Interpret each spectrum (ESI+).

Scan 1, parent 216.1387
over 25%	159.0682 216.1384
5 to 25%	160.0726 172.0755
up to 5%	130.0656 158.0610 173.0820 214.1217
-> Tentatively Pseudane V, CCCCCc1cc(=O)c2ccccc2[nH]1 (C14H17NO, [M+H]+). Class: Quinolines and derivatives. Estimated probability 0.55. Retention 341 s.
Fragment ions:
130.0656 C9H8N+
159.0682 C10H9NO+•
172.0755 C11H10NO+
216.1384 C14H18NO+ precursor
Candidates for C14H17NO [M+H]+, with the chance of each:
Pseudane V, CCCCCc1cc(=O)c2ccccc2[nH]1, p=55%
2-isopentylquinoline-4-one, CC(C)CCc1cc(=O)c2ccccc2[nH]1, p=10%
something else, p=35%

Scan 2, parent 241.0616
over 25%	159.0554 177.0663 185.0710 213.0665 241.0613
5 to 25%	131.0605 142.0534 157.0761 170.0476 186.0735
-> Ion C13H9N2O3+, likely [M+H]+ of C13H8N2O3; structure open. Estimated probability 0.73. Retention 344 s.
Fragment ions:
142.0534 C9H6N2+•
157.0761 C10H9N2+
159.0554 C9H7N2O+
170.0476 C10H6N2O+•
185.0710 C11H9N2O+
213.0665 C12H9N2O2+
241.0613 C13H9N2O3+ precursor

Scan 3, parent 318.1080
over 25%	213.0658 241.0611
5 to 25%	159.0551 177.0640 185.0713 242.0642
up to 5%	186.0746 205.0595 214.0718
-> Best ion formula, uncertain: C15H16N3O5+. Estimated probability 0.73. Retention 345 s.
Fragment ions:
159.0551 C9H7N2O+
185.0713 C11H9N2O+
213.0658 C12H9N2O2+
241.0611 C13H9N2O3+

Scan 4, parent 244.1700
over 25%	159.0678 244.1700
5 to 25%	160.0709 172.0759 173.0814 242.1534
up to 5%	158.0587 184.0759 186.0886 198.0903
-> Best ion formula, uncertain: C16H22NO+. The call may need more than this one scan. Estimated probability 0.68. Retention 395 s.
Fragment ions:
159.0678 C10H9NO+•
172.0759 C11H10NO+
244.1700 C16H22NO+ precursor
Candidates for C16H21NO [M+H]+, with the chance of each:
HHQ, CCCCCCCc1cc(=O)c2ccccc2[nH]1, p=31%
something else, p=69%

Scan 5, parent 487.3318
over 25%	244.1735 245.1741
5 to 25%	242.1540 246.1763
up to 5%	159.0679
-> Best ion formula, uncertain: C32H43N2O2+. Another ion of the same compound would help confirm this. Much of the strong signal is not assigned to this ion. Retention 400 s.

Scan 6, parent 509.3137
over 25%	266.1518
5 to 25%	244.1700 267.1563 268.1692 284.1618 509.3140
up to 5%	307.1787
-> Best ion formula, uncertain: C32H42N2NaO2+. Estimated probability 0.77. Retention 400 s.
Fragment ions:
244.1700 C16H22NO+
266.1518 C16H21NNaO+
268.1692 C18H22NO+
284.1618 C16H23NNaO2+
509.3140 C32H42N2NaO2+ precursor

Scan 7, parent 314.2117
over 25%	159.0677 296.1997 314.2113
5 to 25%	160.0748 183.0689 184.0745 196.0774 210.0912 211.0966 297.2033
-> Precursor loses H2O to 296.1997. Tentative formulas, best first: C20H28NO2+, score 0.96. Top candidate: [M+H]+ of C20H27NO2. If C20H28NO2+: peaks explained: 296.1997 C20H26NO+, 160.0748 C10H10NO+. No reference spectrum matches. Retention 420 s.

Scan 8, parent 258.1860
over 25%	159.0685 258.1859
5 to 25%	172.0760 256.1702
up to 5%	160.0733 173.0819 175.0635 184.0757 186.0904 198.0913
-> Tentatively 2-n-octyl-4-hydroxyquinoline, CCCCCCCCc1cc(=O)c2ccccc2[nH]1 (C17H23NO, [M+H]+). Estimated probability 0.64. Retention 423 s.
Fragment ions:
159.0685 C10H9NO+•
172.0760 C11H10NO+
186.0904 C12H12NO+
258.1859 C17H24NO+ precursor
Candidates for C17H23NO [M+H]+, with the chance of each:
2-n-octyl-4-hydroxyquinoline, CCCCCCCCc1cc(=O)c2ccccc2[nH]1, p=64%
2-(6-methylheptyl)-1H-quinolin-4-one, CC(C)CCCCCc1cc(=O)c2ccccc2[nH]1, p=5%
2-(4-methylheptyl)-1H-quinolin-4-one, CCCC(C)CCCc1cc(=O)c2ccccc2[nH]1, p=4%
something else, p=27%

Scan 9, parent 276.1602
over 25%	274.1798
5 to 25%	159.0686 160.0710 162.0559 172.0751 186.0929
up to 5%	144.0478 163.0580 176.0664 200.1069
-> Best ion formula, uncertain: C16H22NO3+. Much of the strong signal is not assigned to this ion. Retention 430 s.

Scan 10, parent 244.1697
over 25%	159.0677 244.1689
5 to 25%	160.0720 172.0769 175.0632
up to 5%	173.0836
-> Tentatively HHQ, CCCCCCCc1cc(=O)c2ccccc2[nH]1 (C16H21NO, [M+H]+). Class: Quinolines and derivatives. Estimated probability 0.66. Retention 433 s.
Fragment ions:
159.0677 C10H9NO+•
172.0769 C11H10NO+
173.0836 C11H11NO+•
244.1689 C16H22NO+ precursor
Candidates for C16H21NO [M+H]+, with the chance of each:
HHQ, CCCCCCCc1cc(=O)c2ccccc2[nH]1, p=66%
something else, p=34%

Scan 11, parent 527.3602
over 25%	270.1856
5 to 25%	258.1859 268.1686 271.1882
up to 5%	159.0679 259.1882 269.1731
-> Best ion formula, uncertain: C35H47N2O2+. Estimated probability 0.73. Retention 439 s.
Fragment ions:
258.1859 C17H24NO+
268.1686 C18H22NO+
270.1856 C18H24NO+

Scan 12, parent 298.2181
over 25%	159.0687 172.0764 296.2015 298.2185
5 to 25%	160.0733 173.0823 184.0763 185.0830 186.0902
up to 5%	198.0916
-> Tentative formulas, best first: C20H28NO+, score 0.85. Top candidate: [M+H]+ of C20H27NO. If C20H28NO+: assigned ions: 198.0916 C13H12NO+, 184.0763 C12H10NO+, 172.0764 C11H10NO+. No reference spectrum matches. Retention 475 s.

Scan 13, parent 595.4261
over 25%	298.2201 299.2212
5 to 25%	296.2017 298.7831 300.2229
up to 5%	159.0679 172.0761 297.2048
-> Ion formula C40H55N2O2+; adduct and structure open. Another ion of the same compound would help confirm this. Much of the strong signal is not assigned to this ion. Retention 477 s.

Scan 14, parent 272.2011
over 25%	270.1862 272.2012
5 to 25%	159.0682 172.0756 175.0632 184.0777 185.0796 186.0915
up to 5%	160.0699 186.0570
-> Probably not a sample metabolite as such: calcium adduct ion, CaC14H32O2+. Estimated probability 0.66. Retention 484 s.

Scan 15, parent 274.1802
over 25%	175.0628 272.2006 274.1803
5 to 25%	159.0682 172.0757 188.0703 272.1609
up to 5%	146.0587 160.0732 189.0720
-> Best ion formula, uncertain: C17H24NO2+. The call may need more than this one scan. Retention 488 s.

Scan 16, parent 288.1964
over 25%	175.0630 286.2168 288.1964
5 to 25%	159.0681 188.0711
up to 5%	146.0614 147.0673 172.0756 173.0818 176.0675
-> Ion formula C18H26NO2+; adduct and structure open. Class: Quinolines and derivatives. Estimated probability 1.00. Retention 489 s.
Fragment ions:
159.0681 C10H9NO+•
172.0756 C11H10NO+
175.0630 C10H9NO2+•
188.0711 C11H10NO2+
288.1964 C18H26NO2+ precursor

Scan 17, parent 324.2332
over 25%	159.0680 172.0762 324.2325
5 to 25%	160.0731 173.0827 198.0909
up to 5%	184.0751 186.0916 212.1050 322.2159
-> Best ion formula, uncertain: C22H30NO+. Estimated probability 0.67. Retention 498 s.
Fragment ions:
159.0680 C10H9NO+•
172.0762 C11H10NO+
173.0827 C11H11NO+•
184.0751 C12H10NO+
186.0916 C12H12NO+
198.0909 C13H12NO+
324.2325 C22H30NO+ precursor

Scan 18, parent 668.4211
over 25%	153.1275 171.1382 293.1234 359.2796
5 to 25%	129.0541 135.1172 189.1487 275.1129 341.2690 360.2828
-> Tentatively Rha-Rha-C10-C10, CCCCCCCC(CC(=O)O)OC(=O)CC(CCCCCCC)OC1OC(C)C(O)C(O)C1OC1OC(C)C(O)C(O)C1O or a related isomer (C32H58O13, [M+NH4]+). Estimated probability 0.51. Retention 500 s.
Fragment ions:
129.0541 C6H9O3+
135.1172 C10H15+
153.1275 C10H17O+
171.1382 C10H19O2+
189.1487 C10H21O3+
275.1129 C12H19O7+
293.1234 C12H21O8+
341.2690 C20H37O4+
359.2796 C20H39O5+
Candidates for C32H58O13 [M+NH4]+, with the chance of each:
Rha-Rha-C10-C10, CCCCCCCC(CC(=O)O)OC(=O)CC(CCCCCCC)OC1OC(C)C(O)C(O)C1OC1OC(C)C(O)C(O)C1O, p=29%
CCCCCCCC(CC(=O)O)OC(=O)CC(CCCCCCC)OC1OC(C)C(O)C(OC2OC(C)C(O)C(O)C2O)C1O, p=5%
CCCCCCCC(CC(=O)O)OC(=O)CC(CCCCCCC)OC1(OC2OC(C)C(O)C(O)C2O)COC(C)C(O)C1O, p=3%
something else, p=63%

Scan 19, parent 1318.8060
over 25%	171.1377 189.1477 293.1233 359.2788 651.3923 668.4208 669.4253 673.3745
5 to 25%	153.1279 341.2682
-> Ion C64H120NO26+, likely [2M+NH4]+ of C32H58O13; structure open. Another ion of the same compound would help confirm this. Estimated probability 0.87. Retention 501 s.
Fragment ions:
153.1279 C10H17O+
171.1377 C10H19O2+
189.1477 C10H21O3+
293.1233 C12H21O8+
341.2682 C20H37O4+
359.2788 C20H39O5+

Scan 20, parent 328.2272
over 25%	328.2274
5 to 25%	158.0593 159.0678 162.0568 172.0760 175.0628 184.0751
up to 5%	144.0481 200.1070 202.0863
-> Tentative formulas, best first: C21H30NO2+, score 0.72. Top candidate: [M+H]+ of C21H29NO2. If C21H30NO2+: assigned ions: 202.0863 C12H12NO2+, 200.1070 C13H14NO+, 184.0751 C12H10NO+, 172.0760 C11H10NO+, 158.0593 C10H8NO+. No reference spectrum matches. Retention 503 s.

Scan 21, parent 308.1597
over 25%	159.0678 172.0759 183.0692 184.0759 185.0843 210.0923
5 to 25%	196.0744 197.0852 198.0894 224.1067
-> Tentative formulas, best first: C15H22N3O4+, score 0.16. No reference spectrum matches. Retention 506 s.

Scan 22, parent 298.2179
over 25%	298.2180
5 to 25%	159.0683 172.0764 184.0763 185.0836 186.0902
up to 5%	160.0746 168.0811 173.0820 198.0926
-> Tentative formulas, best first: C20H28NO+, score 0.92. Top candidate: [M+H]+ of C20H27NO. If C20H28NO+: fragment formulas: 198.0926 C13H12NO+, 184.0763 C12H10NO+, 172.0764 C11H10NO+, 168.0811 C12H10N+. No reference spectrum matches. Retention 507 s.

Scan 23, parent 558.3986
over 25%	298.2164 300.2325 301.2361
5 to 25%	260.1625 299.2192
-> Tentative formulas, best first: C28H57NNaO8+, score 0.25. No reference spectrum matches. Retention 508 s.

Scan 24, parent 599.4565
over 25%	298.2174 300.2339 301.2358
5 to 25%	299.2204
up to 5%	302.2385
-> Best ion formula, uncertain: C40H59N2O2+. Estimated probability 0.78. Retention 510 s.
Fragment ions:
298.2174 C20H28NO+
300.2339 C20H30NO+

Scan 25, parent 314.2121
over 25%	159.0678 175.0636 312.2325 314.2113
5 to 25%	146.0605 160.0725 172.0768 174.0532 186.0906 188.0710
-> Ion C20H28NO2+, likely [M+H]+ of C20H27NO2; structure open. Estimated probability 0.89. Retention 514 s.
Fragment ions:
146.0605 C9H8NO+
159.0678 C10H9NO+•
172.0768 C11H10NO+
175.0636 C10H9NO2+•
186.0906 C12H12NO+
188.0710 C11H10NO2+
314.2113 C20H28NO2+ precursor
Candidates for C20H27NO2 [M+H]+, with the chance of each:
1-hydroxy-2-[(Z)-undec-4-enyl]quinolin-4-one, CCCCCCC=CCCCc1cc(=O)c2ccccc2n1O, p=19%
1-methoxy-3-methyl-2-[(E)-non-2-enyl]quinolin-4-one, CCCCCCC=CCc1c(C)c(=O)c2ccccc2n1OC, p=4%
something else, p=77%

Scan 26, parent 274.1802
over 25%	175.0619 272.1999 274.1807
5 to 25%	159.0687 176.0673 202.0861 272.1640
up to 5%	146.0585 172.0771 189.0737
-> Ion C17H24NO2+, likely [M+H]+ of C17H23NO2; structure open. Retention 520 s.

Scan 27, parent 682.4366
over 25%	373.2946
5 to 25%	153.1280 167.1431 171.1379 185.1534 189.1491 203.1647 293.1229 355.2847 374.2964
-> Best ion formula, uncertain: C33H64NO13+. Estimated probability 0.64. Retention 523 s.
Fragment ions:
153.1280 C10H17O+
167.1431 C11H19O+
171.1379 C10H19O2+
185.1534 C11H21O2+
189.1491 C10H21O3+
203.1647 C11H23O3+
293.1229 C12H21O8+
355.2847 C21H39O4+
373.2946 C21H41O5+

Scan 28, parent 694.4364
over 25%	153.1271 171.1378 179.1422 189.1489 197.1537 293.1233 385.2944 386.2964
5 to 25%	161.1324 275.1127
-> Tentatively CCCCCCC=CCC(CC(=O)O)OC(=O)CC(CCCCCCC)OC1OC(C)C(O)C(O)C1OC1OC(C)C(O)C(O)C1O or a related isomer (C34H60O13, [M+NH4]+). Class: Fatty Acyls. Estimated probability 0.52. Retention 526 s.
Fragment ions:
153.1271 C10H17O+
161.1324 C12H17+
171.1378 C10H19O2+
179.1422 C12H19O+
189.1489 C10H21O3+
197.1537 C12H21O2+
275.1127 C12H19O7+
293.1233 C12H21O8+
385.2944 C22H41O5+
Candidates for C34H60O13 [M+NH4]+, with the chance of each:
CCCCCCC=CCC(CC(=O)O)OC(=O)CC(CCCCCCC)OC1OC(C)C(O)C(O)C1OC1OC(C)C(O)C(O)C1O, p=40%
CCCCCC=CCCC(CC(=O)OC(CCCCCCC)CC(=O)O)OC1OC(C)C(O)C(O)C1OC1OC(C)C(O)C(O)C1O, p=14%
something else, p=46%

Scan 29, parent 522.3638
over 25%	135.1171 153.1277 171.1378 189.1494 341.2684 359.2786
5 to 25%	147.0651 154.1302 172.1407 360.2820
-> Ion C26H52NO9+, likely [M+NH4]+ of C26H48O9; structure open. Estimated probability 1.00. Retention 534 s.
Fragment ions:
135.1171 C10H15+
147.0651 C6H11O4+
153.1277 C10H17O+
171.1378 C10H19O2+
189.1494 C10H21O3+
341.2684 C20H37O4+
359.2786 C20H39O5+
Candidates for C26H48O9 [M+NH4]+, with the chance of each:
Rha-C10-C10, CCCCCCCC(CC(=O)O)OC(=O)CC(CCCCCCC)OC1OC(C)C(O)C(O)C1O, p=30%
something else, p=70%

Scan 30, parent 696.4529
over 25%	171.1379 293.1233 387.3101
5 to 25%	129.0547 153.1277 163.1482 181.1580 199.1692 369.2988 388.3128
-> Tentatively CCCCCCCCCC(CC(=O)OC(CCCCCCC)CC(=O)O)OC1OC(C)C(O)C(O)C1OC1OC(C)C(O)C(O)C1O or a related isomer (C34H62O13, [M+NH4]+). Class: Fatty Acyls. Estimated probability 0.52. Retention 544 s.
Fragment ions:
129.0547 C6H9O3+
153.1277 C10H17O+
163.1482 C12H19+
171.1379 C10H19O2+
181.1580 C12H21O+
199.1692 C12H23O2+
293.1233 C12H21O8+
369.2988 C22H41O4+
387.3101 C22H43O5+
Candidates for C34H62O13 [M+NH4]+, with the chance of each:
CCCCCCCCCC(CC(=O)OC(CCCCCCC)CC(=O)O)OC1OC(C)C(O)C(O)C1OC1OC(C)C(O)C(O)C1O, p=6%
CCCCCCCCCC(CC(=O)O)OC(=O)CC(CCCCCCC)OC1OC(C)C(O)C(O)C1OC1OC(C)C(O)C(O)C1O, p=6%
something else, p=88%

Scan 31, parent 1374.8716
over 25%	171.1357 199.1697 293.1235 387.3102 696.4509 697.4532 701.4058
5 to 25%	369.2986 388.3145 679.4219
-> Ion formula C68H128NO26+; adduct and structure open. Another ion of the same compound would help confirm this. Retention 545 s.

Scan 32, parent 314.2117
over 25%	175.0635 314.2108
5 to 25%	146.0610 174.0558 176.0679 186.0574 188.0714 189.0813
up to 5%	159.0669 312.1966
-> Ion C20H28NO2+, likely [M+H]+ of C20H27NO2; structure open. Class: Quinolines and derivatives. This scan alone may not settle the call. Estimated probability 0.84. Retention 548 s.
Fragment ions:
146.0610 C9H8NO+
174.0558 C10H8NO2+
175.0635 C10H9NO2+•
188.0714 C11H10NO2+
314.2108 C20H28NO2+ precursor
Candidates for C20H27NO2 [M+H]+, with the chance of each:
1-hydroxy-2-[(Z)-undec-4-enyl]quinolin-4-one, CCCCCCC=CCCCc1cc(=O)c2ccccc2n1O, p=22%
1-methoxy-3-methyl-2-[(E)-non-2-enyl]quinolin-4-one, CCCCCCC=CCc1c(C)c(=O)c2ccccc2n1OC, p=3%
something else, p=75%

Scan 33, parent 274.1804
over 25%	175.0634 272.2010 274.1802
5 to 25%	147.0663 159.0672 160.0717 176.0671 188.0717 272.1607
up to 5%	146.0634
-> Best ion formula, uncertain: C17H24NO2+. The call may need more than this one scan. Retention 552 s.

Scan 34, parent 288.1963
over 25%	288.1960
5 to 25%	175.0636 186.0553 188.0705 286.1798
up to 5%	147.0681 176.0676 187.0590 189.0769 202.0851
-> Ion formula C18H26NO2+; adduct and structure open. Retention 553 s.

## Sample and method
Organism or sample type: Pseudomonas aeruginosa
MS platform: maXis 4G
This injection: material: microbial isolate extract
Dataset: Subset of metabolome from diseased human lung for protocol example
Accession: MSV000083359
